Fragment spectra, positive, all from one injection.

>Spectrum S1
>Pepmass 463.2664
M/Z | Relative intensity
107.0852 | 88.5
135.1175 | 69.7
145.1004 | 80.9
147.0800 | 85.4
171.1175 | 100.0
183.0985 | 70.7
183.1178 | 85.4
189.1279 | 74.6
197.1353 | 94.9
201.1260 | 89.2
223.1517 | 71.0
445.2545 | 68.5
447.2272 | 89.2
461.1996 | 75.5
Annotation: Ion formula probably C24H40NaO7+. Retention time: 3.9 min.
Peak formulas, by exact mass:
- 107.0852 C8H11+
- 135.1175 C10H15+
- 145.1004 C11H13+
- 147.0800 C10H11O+
- 171.1175 C13H15+
- 183.0985 C8H16NaO3+
- 183.1178 C14H15+
- 189.1279 C13H17O+
- 201.1260 C12H18NaO+
- 445.2545 C24H38NaO6+ loss of H2O

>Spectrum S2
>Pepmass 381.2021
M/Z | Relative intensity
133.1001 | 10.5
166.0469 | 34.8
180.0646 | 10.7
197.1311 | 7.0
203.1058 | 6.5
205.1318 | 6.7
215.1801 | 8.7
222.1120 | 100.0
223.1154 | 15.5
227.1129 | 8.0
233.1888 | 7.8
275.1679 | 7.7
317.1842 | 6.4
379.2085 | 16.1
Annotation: Ion formula probably C19H29N2O6+. Retention time: 4.2 min.
Peak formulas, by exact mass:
- 203.1058 C13H15O2+ loss of C6H14N2O4
- 215.1801 C16H23+ loss of C3H6N2O6
- 222.1120 C12H16NO3+ loss of C7H13NO3

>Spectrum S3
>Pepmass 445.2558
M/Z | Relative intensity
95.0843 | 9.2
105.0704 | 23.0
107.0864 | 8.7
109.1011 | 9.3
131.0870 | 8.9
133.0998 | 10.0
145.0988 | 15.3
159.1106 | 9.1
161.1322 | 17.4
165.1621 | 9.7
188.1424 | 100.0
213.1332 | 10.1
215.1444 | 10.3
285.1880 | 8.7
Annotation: Ion formula probably C24H38NaO6+. Retention time: 5.0 min.

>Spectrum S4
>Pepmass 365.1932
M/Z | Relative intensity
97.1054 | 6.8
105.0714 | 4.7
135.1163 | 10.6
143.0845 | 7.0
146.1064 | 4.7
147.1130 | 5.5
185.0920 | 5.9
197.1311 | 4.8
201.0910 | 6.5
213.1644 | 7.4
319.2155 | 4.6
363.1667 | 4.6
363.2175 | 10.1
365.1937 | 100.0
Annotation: Ion formula probably C18H30NaO6+. Retention time: 5.5 min.

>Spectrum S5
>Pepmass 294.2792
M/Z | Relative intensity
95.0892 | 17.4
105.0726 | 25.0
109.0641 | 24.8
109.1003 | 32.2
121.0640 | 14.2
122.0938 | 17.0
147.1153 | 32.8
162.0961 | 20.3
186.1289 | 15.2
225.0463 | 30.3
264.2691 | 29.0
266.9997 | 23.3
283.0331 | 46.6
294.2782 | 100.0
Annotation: The ion is C19H36NO+. This scan alone may not settle the call. Retention time: 5.7 min.

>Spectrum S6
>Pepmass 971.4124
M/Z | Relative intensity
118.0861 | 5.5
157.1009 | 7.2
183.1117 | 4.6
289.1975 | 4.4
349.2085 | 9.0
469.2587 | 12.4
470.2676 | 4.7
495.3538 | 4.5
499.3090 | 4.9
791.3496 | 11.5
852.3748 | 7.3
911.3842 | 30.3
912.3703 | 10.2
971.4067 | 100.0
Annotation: Mass differences fit C6H12O6 to 791.3496. Small ions: 157.1009 C12H13+, 118.0861 C5H12NO2+. No formula scored well. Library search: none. Retention time: 5.8 min.

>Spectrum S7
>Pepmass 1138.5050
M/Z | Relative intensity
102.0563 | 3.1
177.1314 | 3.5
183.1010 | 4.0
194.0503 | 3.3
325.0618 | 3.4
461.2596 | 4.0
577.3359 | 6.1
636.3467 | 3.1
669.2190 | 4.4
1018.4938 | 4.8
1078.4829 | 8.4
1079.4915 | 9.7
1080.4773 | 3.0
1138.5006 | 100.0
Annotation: Mass differences fit C2H4O2 to 1078.4829. No formula scored well. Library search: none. Retention time: 6.2 min.

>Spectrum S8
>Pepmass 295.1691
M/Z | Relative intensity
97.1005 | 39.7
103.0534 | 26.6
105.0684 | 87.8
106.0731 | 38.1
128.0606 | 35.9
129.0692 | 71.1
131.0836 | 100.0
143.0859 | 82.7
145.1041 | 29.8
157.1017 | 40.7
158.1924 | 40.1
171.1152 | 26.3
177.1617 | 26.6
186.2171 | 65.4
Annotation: Ion formula probably C20H23O2+. Some main peaks are unassigned, so the spectrum may be mixed. Retention time: 6.3 min.

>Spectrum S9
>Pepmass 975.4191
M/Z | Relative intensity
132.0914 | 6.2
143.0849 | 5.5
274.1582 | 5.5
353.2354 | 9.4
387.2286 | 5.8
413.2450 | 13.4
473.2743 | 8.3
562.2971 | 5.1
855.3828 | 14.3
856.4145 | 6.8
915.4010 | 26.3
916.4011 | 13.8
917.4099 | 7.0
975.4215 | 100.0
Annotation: Mass differences fit C2H4O2 to 915.4010. Small ions: 143.0849 C11H11+. No formula scored well. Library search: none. Retention time: 6.4 min.

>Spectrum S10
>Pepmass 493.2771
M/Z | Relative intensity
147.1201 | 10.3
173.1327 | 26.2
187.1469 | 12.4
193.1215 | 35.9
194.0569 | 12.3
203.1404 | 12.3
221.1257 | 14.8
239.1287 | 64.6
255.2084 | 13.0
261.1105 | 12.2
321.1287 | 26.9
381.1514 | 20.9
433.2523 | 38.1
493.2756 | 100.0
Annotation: Ion formula probably C25H42NaO8+. Retention time: 6.6 min.
Peak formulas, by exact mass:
- 173.1327 C13H17+
- 193.1215 C12H17O2+
- 194.0569 C10H10O4+•
- 203.1404 C12H20NaO+
- 239.1287 C13H19O4+
- 261.1105 C13H18NaO4+
- 381.1514 C17H26NaO8+ loss of C8H16
- 493.2756 C25H42NaO8+ (precursor)

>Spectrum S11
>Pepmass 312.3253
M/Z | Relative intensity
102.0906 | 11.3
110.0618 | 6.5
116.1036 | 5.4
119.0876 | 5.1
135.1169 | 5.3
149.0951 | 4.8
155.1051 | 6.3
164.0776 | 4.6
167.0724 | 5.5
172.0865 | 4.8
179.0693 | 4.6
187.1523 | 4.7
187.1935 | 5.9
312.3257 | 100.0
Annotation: Ion formula probably C20H42NO+. Retention time: 8.4 min.

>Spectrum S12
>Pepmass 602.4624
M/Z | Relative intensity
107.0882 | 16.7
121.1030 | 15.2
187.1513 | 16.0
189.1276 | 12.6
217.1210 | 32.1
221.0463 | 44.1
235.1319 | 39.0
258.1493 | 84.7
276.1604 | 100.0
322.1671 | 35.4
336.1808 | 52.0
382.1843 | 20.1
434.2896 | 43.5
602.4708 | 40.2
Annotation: No formula scored well. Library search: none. Retention time: 8.5 min.

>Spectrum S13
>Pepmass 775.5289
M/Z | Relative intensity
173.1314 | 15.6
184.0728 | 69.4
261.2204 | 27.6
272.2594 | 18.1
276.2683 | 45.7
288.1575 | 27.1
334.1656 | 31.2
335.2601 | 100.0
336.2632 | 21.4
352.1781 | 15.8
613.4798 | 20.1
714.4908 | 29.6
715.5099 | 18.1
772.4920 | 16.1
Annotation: Mass differences fit C2H4O2 to 715.5099, C6H10O5 to 613.4798. No formula scored well. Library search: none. Retention time: 8.8 min.

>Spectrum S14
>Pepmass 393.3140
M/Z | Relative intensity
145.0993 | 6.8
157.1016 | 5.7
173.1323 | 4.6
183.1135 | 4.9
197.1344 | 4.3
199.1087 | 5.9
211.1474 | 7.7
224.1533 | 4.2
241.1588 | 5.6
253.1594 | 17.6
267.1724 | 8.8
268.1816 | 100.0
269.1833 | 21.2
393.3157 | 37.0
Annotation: Ion formula probably C28H41O+. This scan alone may not settle the call. Retention time: 9.0 min.
Peak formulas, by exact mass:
- 157.1016 C12H13+
- 173.1323 C13H17+
- 211.1474 C16H19+ loss of C12H22O
- 241.1588 C17H21O+ loss of C11H20
- 253.1594 C18H21O+ loss of C10H20
- 268.1816 C19H24O+•
- 393.3157 C28H41O+ (precursor)
Structure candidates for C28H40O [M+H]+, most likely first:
- Ergosta-4,6,8(14),22-tetraen-3-one, CC(C)C(C)C=CC(C)C1CCC2=C3C=CC4=CC(=O)CCC4(C)C3CCC21C 0.34
- C=C1C(=CC=C2CCCC3(C)C2CCC3C(C)C=CC=CC=O)CC(C)CC1C 0.05
- other 0.61

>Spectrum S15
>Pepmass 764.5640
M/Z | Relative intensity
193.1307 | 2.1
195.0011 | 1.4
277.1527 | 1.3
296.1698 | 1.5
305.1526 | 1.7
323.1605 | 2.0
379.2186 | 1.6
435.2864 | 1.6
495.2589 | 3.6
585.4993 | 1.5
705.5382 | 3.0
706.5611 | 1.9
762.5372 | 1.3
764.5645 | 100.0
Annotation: Probably HexCer 36:2;O3, C42H79NO9, as [M+Na]+. Another ion of the same compound would help confirm this. Retention time: 9.0 min.
Peak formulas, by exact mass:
- 296.1698 C12H26NO7+
- 495.2589 C24H40NaO9+
- 764.5645 C42H79NNaO9+ (precursor)

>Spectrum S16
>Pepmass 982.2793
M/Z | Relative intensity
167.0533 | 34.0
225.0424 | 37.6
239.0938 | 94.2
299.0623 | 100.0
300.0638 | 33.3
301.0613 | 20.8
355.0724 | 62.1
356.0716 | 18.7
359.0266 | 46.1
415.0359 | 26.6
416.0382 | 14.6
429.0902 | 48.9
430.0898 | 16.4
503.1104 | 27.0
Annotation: Reads as siloxane background ion. Retention time: 11.7 min.

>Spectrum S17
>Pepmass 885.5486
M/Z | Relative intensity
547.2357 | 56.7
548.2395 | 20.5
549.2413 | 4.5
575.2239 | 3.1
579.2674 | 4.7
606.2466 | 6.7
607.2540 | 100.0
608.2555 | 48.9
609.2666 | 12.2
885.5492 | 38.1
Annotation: Ion C55H73N4O6+, likely [M+H]+ of C55H72N4O6; structure open. Retention time: 12.0 min.
Peak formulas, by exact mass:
- 547.2357 C33H31N4O4+
- 607.2540 C35H35N4O6+
- 885.5492 C55H73N4O6+ (precursor)
Structure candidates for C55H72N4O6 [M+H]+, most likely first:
- C=CC1=C(C)C2=NC1=CC1=NC(=C(CC)C1=CO)C=c1[nH]c3c(c1C)C(=O)C(C(=O)OC)C=3C1=NC(=C2)C(C)C1CCC(=O)OCC=C(C)CCCC(C)CCCC(C)CCCC(C)C 0.30
- C=CC1=C(C)C2=NC1=CC1=NC(=CC3=NC4=C(C5=NC(=C2)C(C)C5CCC(=O)OCC=C(C)CCCC(C)CCCC(C)CCCC(C)C)C(O)(C(=O)OC)C(=O)C4=C3C)C(CC)=C1C 0.07
- C=CC1=C2C=C3N=C(C=c4[nH]c5c(c4C)C(=O)C(C(=O)OC)C=5C4=NC(=CC(=N2)C1=CO)C(C)C4CCC(=O)OCC=C(C)CCCC(C)CCCC(C)CCCC(C)C)C(CC)=C3C 0.04
- other 0.59

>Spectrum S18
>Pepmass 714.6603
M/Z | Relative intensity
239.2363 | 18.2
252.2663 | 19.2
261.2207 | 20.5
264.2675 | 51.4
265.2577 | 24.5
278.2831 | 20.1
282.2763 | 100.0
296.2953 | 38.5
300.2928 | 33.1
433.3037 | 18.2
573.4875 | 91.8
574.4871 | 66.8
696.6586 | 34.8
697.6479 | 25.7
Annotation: The ion is C43H88NO6+. This scan alone may not settle the call. Retention time: 12.2 min.

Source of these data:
Source: Atta texana
Mass spectrometer: maXis
Setting: fungus garden layer D
Material: fungus garden
Extract: dichloromethane-methanol (2:1)
Method: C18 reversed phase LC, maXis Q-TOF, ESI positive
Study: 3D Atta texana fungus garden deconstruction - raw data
Keywords: Atta texana, Fungus-growing Atta texana
